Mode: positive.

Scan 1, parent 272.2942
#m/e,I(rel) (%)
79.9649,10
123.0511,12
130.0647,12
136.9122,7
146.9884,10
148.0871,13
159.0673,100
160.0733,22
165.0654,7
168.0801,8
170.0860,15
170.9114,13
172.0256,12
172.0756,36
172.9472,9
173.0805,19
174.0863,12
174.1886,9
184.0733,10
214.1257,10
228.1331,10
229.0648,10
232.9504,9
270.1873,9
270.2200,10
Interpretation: Unassigned. Elutes at 6.3 min.

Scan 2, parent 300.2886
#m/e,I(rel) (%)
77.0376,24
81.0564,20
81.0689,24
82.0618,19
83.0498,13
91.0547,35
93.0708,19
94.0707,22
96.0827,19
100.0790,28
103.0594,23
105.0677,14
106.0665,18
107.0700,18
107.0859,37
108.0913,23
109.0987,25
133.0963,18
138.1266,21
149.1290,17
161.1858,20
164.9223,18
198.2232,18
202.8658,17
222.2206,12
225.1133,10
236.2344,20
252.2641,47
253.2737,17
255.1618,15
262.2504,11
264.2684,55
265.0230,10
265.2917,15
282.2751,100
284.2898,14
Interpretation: Ion formula C18H38NO2+; adduct and structure open. Some main peaks are unassigned, so the spectrum may be mixed. Elutes at 6.3 min.

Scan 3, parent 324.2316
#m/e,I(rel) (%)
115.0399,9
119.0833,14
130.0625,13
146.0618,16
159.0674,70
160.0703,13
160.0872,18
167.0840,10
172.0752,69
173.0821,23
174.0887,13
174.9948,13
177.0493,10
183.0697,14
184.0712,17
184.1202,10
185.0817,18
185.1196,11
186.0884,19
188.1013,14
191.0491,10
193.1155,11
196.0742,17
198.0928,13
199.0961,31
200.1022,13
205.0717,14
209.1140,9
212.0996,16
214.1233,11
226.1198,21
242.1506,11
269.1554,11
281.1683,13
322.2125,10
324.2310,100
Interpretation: Ion formula probably C22H30NO+. Elutes at 6.8 min.

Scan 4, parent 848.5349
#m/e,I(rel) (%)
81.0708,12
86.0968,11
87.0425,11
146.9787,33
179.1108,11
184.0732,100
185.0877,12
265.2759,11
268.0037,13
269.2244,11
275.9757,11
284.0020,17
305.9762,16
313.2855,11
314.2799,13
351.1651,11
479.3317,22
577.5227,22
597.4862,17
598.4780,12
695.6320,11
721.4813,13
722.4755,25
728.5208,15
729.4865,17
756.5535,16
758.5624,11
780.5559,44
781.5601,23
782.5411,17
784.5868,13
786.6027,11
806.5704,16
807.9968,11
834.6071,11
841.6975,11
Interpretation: By mass alone: 86.0968 C5H12N+, 81.0708 C6H9+. Elutes at 8.8 min.

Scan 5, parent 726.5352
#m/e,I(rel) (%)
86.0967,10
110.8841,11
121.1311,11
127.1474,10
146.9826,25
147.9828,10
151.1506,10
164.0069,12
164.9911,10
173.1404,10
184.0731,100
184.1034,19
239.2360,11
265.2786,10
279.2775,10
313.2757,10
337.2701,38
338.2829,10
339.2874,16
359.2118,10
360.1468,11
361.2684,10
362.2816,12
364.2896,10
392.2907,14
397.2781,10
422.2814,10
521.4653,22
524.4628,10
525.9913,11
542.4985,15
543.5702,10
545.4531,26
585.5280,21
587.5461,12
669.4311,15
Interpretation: By mass alone: 127.1474 C9H19+, 86.0967 C5H12N+. Elutes at 8.9 min.

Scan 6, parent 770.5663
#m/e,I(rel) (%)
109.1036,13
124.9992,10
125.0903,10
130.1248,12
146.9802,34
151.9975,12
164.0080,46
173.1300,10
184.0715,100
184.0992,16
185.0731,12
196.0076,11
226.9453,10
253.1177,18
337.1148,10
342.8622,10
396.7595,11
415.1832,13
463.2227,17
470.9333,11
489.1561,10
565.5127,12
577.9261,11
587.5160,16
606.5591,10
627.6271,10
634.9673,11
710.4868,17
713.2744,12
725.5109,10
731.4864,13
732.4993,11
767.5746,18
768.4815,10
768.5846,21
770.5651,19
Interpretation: Ion formula probably C43H81NO8P+. Elutes at 10.3 min.

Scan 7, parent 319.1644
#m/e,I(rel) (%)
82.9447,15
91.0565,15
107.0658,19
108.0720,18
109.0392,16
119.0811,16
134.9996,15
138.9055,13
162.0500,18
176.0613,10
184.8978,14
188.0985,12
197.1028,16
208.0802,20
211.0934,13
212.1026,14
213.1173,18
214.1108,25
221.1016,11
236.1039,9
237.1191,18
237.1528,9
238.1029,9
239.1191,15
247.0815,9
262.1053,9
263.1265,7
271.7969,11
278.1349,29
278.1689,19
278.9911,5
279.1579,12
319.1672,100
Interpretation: By mass alone: 119.0811 C4H11N2O2+, 109.0392 C5H5N2O+. Elutes at 11.0 min.

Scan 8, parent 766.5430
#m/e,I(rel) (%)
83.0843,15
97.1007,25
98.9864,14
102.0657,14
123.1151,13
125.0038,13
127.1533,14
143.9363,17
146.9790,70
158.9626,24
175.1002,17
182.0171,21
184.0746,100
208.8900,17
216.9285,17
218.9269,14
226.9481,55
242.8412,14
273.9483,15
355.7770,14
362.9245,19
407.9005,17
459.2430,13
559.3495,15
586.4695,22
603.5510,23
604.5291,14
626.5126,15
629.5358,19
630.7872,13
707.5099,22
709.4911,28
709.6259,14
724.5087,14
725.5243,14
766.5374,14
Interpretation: By mass alone: 102.0657 C3H8N3O+, 97.1007 C7H13+. Elutes at 13.2 min.

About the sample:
Organism: Homo sapiens
MS platform: maXis
Preparation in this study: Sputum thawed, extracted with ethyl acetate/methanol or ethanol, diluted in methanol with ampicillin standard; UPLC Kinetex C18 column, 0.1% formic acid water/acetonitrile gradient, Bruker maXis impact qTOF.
Sample metadata: method: C18 reversed-phase, positive ESI, maXis qTOF; material: sputum
Study: Cross Sectional CF Sputum Samples
